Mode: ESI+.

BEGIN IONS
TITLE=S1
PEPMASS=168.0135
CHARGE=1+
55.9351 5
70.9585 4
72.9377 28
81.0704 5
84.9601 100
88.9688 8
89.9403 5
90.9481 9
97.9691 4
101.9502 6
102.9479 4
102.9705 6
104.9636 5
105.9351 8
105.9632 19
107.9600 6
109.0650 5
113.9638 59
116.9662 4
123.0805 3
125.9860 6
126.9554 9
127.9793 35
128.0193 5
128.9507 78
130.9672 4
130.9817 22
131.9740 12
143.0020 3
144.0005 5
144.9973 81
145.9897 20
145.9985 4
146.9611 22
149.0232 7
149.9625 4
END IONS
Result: Likely inorganic or metal-containing ion. (p = 0.80). RT 24.6 min.

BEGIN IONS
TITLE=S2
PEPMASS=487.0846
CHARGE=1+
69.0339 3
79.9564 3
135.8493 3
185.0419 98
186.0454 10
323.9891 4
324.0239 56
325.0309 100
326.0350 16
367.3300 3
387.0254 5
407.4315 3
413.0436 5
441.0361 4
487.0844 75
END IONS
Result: The ion is C21H20NaO12+. Likely class: Flavonoids. (p = 1.00). RT 24.6 min.
Annotated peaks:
- m/z 185.0419 C6H10NaO5+
- m/z 324.0239 C15H9NaO7+•
- m/z 487.0844 C21H20NaO12+ (precursor)

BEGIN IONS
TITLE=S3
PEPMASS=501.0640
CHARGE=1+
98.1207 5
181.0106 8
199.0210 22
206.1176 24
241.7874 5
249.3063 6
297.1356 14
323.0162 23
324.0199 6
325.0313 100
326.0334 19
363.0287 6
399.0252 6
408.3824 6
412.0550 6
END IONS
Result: Likely Quercetin-3-O-glucuronide, O=C(O)C1OC(Oc2c(-c3ccc(O)c(O)c3)oc3cc(O)cc(O)c3c2=O)C(O)C(O)C1O or a close isomer (C21H18O13, [M+Na]+). Likely class: Flavonoids. This ion alone may not settle the call. (p = 0.80). RT 24.6 min.
Annotated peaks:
- m/z 181.0106 C6H6NaO5+
- m/z 199.0210 C6H8NaO6+
- m/z 323.0162 C15H8NaO7+
- m/z 325.0313 C15H10NaO7+

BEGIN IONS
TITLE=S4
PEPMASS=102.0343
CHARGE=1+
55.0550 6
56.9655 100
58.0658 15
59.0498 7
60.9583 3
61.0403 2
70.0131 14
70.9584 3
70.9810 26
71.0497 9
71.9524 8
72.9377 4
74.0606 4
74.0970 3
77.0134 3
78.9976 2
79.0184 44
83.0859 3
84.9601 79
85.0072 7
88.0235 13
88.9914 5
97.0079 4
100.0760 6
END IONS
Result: No formula scored well. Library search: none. RT 24.6 min.

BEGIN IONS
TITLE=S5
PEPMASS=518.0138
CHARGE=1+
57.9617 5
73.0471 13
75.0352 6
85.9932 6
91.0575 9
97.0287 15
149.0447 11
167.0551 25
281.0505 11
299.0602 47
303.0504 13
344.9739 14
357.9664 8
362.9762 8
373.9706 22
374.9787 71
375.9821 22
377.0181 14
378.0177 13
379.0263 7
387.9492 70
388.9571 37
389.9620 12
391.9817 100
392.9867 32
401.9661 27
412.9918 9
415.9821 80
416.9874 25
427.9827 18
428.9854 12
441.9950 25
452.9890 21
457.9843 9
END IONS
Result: Low-mass fragments fit 149.0447 C5H9O5+, 97.0287 C5H5O2+. No formula scored well. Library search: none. RT 24.7 min.

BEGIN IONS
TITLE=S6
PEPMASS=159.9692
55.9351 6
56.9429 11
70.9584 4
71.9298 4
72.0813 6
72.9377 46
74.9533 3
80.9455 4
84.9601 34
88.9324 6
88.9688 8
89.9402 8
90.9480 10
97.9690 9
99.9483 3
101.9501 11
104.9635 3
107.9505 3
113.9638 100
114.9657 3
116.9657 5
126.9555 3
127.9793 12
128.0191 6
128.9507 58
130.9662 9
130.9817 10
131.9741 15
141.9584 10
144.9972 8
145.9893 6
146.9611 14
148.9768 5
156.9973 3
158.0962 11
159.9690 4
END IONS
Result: Likely inorganic or metal-containing ion. (p = 0.80). RT 24.8 min.

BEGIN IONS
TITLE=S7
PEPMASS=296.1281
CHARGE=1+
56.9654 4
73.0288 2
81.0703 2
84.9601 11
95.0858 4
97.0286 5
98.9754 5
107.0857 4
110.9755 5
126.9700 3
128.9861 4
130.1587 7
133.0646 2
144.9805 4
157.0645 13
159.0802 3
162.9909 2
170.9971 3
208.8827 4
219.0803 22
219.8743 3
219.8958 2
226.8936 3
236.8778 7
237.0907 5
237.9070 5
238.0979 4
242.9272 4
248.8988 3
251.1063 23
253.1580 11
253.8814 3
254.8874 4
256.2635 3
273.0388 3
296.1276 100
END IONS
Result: Tentative composition C18H18NO3+. RT 24.7 min.

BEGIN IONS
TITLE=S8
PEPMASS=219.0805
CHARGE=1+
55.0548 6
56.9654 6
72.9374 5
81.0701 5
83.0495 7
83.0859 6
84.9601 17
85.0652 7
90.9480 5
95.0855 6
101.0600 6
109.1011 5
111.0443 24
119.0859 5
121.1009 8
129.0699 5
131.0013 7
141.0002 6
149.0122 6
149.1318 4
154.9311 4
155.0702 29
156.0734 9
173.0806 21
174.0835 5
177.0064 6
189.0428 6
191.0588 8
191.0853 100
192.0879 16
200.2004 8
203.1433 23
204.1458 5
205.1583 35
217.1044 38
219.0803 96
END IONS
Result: Ion C16H11O+, likely [M+H]+ of C16H10O; structure open. RT 24.6 min.

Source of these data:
Organism: Nelumbo nucifera
Instrument: Q Exactive
Study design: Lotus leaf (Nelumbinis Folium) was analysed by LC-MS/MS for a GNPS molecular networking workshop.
Material: leaf
Method: Q Exactive
Title: Workshop molecular network
MassIVE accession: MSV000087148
